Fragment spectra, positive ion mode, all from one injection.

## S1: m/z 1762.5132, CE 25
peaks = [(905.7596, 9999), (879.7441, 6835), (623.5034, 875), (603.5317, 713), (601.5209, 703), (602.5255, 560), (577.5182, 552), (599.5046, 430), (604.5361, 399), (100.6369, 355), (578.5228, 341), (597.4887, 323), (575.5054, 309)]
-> Ion formula probably C114H201O12+. This ion alone may not settle the call. Some main peaks are unassigned, so the spectrum may be mixed. Retention time: 1012 s.

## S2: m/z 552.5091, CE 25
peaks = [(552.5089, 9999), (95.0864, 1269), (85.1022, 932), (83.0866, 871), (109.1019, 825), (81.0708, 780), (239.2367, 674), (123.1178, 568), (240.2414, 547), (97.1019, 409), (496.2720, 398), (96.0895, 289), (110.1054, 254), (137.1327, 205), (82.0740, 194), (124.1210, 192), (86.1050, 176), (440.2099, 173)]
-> Ion formula probably C35H67O4+. Retention time: 1012 s.

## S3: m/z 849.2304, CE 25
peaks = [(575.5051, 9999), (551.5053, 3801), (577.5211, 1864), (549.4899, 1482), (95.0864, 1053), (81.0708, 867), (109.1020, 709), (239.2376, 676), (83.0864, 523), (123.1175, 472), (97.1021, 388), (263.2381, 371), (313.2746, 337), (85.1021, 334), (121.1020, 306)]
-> By mass alone: 109.1020 C8H13+, 95.0864 C7H11+, 83.0864 C6H11+, 81.0708 C6H9+. Formula: undetermined. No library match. Retention time: 1010 s.

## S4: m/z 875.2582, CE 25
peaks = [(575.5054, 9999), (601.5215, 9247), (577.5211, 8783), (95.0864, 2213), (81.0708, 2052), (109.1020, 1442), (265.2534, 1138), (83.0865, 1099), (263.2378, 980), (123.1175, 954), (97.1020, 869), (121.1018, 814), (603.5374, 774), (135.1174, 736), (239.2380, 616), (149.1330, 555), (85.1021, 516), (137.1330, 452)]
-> By mass alone: 135.1174 C10H15+, 123.1175 C9H15+, 121.1018 C9H13+, 109.1020 C8H13+, 97.1020 C7H13+, 95.0864 C7H11+, 85.1021 C6H13+, 83.0865 C6H11+, 81.0708 C6H9+. Formula: undetermined. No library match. The spectrum may be mixed. Retention time: 1009 s.

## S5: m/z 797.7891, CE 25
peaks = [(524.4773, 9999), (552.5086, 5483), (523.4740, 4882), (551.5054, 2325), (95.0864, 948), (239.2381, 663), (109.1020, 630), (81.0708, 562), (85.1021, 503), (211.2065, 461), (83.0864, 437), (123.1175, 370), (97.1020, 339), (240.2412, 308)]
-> By mass alone: 109.1020 C8H13+, 95.0864 C7H11+, 85.1021 C6H13+, 81.0708 C6H9+. Formula: undetermined. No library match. Retention time: 1010 s.

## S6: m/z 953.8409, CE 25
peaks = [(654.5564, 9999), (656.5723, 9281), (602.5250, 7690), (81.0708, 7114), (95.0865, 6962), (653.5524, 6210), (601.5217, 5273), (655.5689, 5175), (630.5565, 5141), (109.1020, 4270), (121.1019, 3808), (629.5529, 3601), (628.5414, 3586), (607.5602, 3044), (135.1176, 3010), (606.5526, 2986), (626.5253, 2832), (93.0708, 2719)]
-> The ion is C61H110NO6+. The selected precursor is its M+1 isotope peak. Retention time: 1012 s.

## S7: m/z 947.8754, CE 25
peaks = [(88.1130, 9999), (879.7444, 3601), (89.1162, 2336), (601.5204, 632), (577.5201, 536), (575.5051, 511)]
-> Ion formula probably C59H115N2O6+. This ion alone may not settle the call. Retention time: 1011 s.
Peak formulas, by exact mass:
  601.5204 C34H69N2O6+
  577.5201 C32H69N2O6+
  575.5051 C32H67N2O6+
  88.1130 C5H14N+

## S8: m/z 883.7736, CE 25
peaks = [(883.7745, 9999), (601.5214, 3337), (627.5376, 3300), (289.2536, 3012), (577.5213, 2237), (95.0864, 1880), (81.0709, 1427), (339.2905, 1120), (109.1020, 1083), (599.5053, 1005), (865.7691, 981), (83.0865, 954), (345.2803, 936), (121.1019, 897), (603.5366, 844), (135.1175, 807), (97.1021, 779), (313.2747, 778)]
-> By mass alone: 135.1175 C10H15+, 121.1019 C9H13+, 109.1020 C8H13+, 97.1021 C7H13+, 95.0864 C7H11+, 83.0865 C6H11+, 81.0709 C6H9+. Formula: undetermined. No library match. Retention time: 1011 s.

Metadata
Source: Mus musculus
Instrument: Thermo Q Exactive Plus Orbitrap
Run details: time: 16 weeks; genotype: LBP overexpression knock-in (LBP KI/KI); material: liver; method: positive mode, reversed phase C18; treatment: high-fat diet; chromatography: Reversed phase; ACQUITY UPLC CSH C18 (100 x 2.1mm,1.7um)
Title: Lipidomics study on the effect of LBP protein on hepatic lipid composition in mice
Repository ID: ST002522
